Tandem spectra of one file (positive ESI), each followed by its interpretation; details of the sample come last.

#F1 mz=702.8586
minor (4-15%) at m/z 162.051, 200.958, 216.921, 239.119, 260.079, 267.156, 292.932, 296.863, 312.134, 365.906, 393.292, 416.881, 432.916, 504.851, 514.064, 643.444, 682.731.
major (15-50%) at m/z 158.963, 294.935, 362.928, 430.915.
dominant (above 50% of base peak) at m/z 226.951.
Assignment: Likely salt cluster ion: C7H14O21P2Na9+. A better scan would help confirm this. Confidence 0.80. Observed at 10.0 min.

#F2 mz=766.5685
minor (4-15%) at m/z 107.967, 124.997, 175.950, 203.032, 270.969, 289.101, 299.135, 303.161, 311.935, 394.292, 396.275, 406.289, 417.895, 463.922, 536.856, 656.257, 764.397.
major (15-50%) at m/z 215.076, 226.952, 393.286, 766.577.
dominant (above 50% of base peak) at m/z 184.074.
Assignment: Best ion formula, uncertain: C44H81NO7P+. Observed at 9.5 min.

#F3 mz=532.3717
minor (4-15%) at m/z 91.057, 155.065, 307.085, 319.164 [C13H29NaO5P+], 324.892, 342.825, 343.263 [C23H35O2+ (C3H21NNaO4P lost)], 377.192, 387.296 [C20H45NaO3P+ (C6H11NO3 lost)], 415.295, 425.261, 429.267, 430.271 [C20H42NNaO5P+ (C6H14O lost)], 475.323.
major (15-50%) at m/z 104.106 [C5H14NO+], 118.000, 134.995, 247.131, 262.928, 464.259, 474.301.
dominant (above 50% of base peak) at m/z 473.300 [C23H47NaO6P+ (C3H9N lost)].
Assignment: Likely formula C26H56NO6P ([M+Na]+, ion C26H56NNaO6P+). Class: Glycerophospholipids. A better scan would help confirm this. Confidence 0.88. Observed at 7.0 min.

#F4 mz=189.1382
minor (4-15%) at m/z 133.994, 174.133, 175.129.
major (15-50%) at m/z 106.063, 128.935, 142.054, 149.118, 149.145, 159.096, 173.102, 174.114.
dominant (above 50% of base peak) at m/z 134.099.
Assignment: Best ion formula, uncertain: C12H17N2+. A better scan would help confirm this. Some main peaks are unassigned, so the spectrum may be mixed. Observed at 8.7 min.

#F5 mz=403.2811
minor (4-15%) at m/z 90.974, 120.091, 143.109, 171.136 [C10H19O2+], 184.071, 195.133, 219.086, 242.944, 277.000, 278.221, 293.206 [C16H30NaO3+ (C7H10O lost)], 295.155, 307.219, 334.894, 401.441.
major (15-50%) at m/z 179.142, 273.146 [C15H22NaO3+ (C8H18O lost)], 331.273, 363.290, 386.273, 387.289.
dominant (above 50% of base peak) at m/z 385.271 [C23H38NaO3+ (H2O lost)].
Assignment: Best ion formula, uncertain: C23H40NaO4+. A better scan would help confirm this. Confidence 0.81. Observed at 8.0 min.

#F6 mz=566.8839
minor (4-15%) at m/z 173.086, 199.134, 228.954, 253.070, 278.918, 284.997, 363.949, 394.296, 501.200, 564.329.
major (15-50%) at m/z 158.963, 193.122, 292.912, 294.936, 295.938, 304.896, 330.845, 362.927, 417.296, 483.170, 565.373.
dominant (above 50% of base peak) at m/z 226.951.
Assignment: Likely inorganic or metal-containing ion. A better scan would help confirm this. Confidence 0.73. Observed at 9.0 min.

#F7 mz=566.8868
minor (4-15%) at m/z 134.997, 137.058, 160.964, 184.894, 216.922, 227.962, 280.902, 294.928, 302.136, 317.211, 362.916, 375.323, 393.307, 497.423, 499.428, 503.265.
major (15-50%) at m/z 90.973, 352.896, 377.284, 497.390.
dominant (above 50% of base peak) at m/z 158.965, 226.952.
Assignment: Likely inorganic or metal-containing ion. A better scan would help confirm this. Confidence 0.68. Observed at 9.8 min.

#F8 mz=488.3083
trace (below 4%) at m/z 158.980, 178.995, 233.223, 284.996, 355.880, 392.290, 406.874, 446.121.
minor (4-15%) at m/z 120.966, 144.073, 145.999, 195.003, 220.077, 326.163, 365.307, 427.259 [C21H41NaO5P+ (C2H7NO lost)], 429.260, 445.684, 447.266.
major (15-50%) at m/z 176.993, 446.270.
dominant (above 50% of base peak) at m/z 445.268 [C21H43NaO6P+ (C2H5N lost)].
Assignment: Tentatively the lipid LPE O-18:1 (C23H48NO6P, [M+Na]+). Confidence 0.68. Observed at 7.0 min.

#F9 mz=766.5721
minor (4-15%) at m/z 104.106 [C5H14NO+], 125.001 [C2H6O4P+], 200.952, 216.926, 258.912, 314.001, 336.927, 397.173, 425.831, 428.258 [C22H39NO5P+], 430.935, 466.276, 582.888, 624.851, 640.811, 696.533 [C40H75NO6P+ (C4H6O lost)].
major (15-50%) at m/z 158.966, 185.080, 226.950, 393.293, 766.566 [C44H81NO7P+ (precursor)].
dominant (above 50% of base peak) at m/z 184.075.
Assignment: Best ion formula, uncertain: C44H81NO7P+. Class: Glycerophospholipids. Confidence 0.75. Observed at 9.4 min.

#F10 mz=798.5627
minor (4-15%) at m/z 91.049, 121.096, 185.074, 201.158, 213.161 [C16H21+], 215.180 [C16H23+], 235.132 [C14H19O3+], 239.187, 240.919, 267.081, 280.232, 331.236, 360.250, 363.937, 368.835, 538.843, 620.169, 780.560 [C44H79NO8P+ (H2O lost)], 781.533 [C44H78O9P+ (NH3 lost)], 795.530, 798.565 [C44H81NO9P+ (precursor)].
dominant (above 50% of base peak) at m/z 184.073 [C5H15NO4P+].
Assignment: Best ion formula, uncertain: C44H81NO9P+. Confidence 0.65. Observed at 8.5 min.

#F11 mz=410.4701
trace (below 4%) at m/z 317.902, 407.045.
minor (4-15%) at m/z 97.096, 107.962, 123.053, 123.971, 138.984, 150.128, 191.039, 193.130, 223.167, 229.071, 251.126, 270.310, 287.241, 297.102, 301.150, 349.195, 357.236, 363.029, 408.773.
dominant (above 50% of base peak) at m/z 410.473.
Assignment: Best ion formula, uncertain: C28H60N+. A better scan would help confirm this. Observed at 8.6 min.

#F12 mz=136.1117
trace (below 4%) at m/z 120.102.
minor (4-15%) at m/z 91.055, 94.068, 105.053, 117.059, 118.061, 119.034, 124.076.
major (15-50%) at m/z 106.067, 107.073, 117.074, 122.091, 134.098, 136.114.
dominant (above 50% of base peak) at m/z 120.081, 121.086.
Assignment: Ion formula C9H14N+; adduct and structure open. Observed at 8.1 min.

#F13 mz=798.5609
minor (4-15%) at m/z 104.116, 104.144, 107.088, 133.103, 155.075, 157.104, 161.136, 175.116, 176.150, 185.082 [C9H13O4+], 190.924, 215.180 [C16H23+], 229.159 [C16H21O+], 276.199, 309.227 [C15H33O6+], 331.230, 487.343, 495.270 [C23H44O9P+], 781.553, 798.568 [C44H81NO9P+ (precursor)].
major (15-50%) at m/z 780.544.
dominant (above 50% of base peak) at m/z 184.073 [C5H15NO4P+].
Assignment: Likely formula C44H80NO9P ([M+H]+, ion C44H81NO9P+). Confidence 0.75. Observed at 8.4 min.

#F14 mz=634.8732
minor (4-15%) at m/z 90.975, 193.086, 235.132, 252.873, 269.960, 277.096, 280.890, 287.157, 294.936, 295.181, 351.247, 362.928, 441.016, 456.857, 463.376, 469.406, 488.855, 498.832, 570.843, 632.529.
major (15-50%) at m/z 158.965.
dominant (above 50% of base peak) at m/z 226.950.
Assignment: Likely inorganic or metal-containing ion. A better scan would help confirm this. Confidence 0.78. Observed at 10.0 min.

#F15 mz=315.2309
major (15-50%) at m/z 91.052, 107.087 [C8H11+], 121.102 [C9H13+ (C12H18O2 lost)], 129.070 [C10H9+ (C11H22O2 lost)], 133.102 [C10H13+ (C11H18O2 lost)], 143.086 [C11H11+ (C10H20O2 lost)], 147.118 [C11H15+ (C10H16O2 lost)], 155.086 [C12H11+ (C9H20O2 lost)], 159.116 [C12H15+ (C9H16O2 lost)], 161.130, 169.101 [C13H13+ (C8H18O2 lost)], 175.111 [C12H15O+ (C9H16O lost)], 183.119 [C14H15+ (C7H16O2 lost)], 185.132 [C14H17+ (C7H14O2 lost)], 187.146 [C14H19+ (C7H12O2 lost)], 223.153.
dominant (above 50% of base peak) at m/z 105.070 [C8H9+], 117.070 [C9H9+ (C12H22O2 lost)], 119.084 [C9H11+ (C12H20O2 lost)], 131.086 [C10H11+ (C11H20O2 lost)], 145.101 [C11H13+ (C10H18O2 lost)], 157.102 [C12H13+ (C9H18O2 lost)].
Assignment: Tentatively the lipid FA 20:5;O methyl ester (C21H32O3, [M+H-H2O]+). A better scan would help confirm this. Confidence 0.55. Observed at 7.1 min.

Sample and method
Source: Acropora yongei
Acquired on: maXis
Material: coral tissue extract
Method: C18 UPLC, positive ESI, maXis Q-TOF
Extract: 70% methanol
Dataset: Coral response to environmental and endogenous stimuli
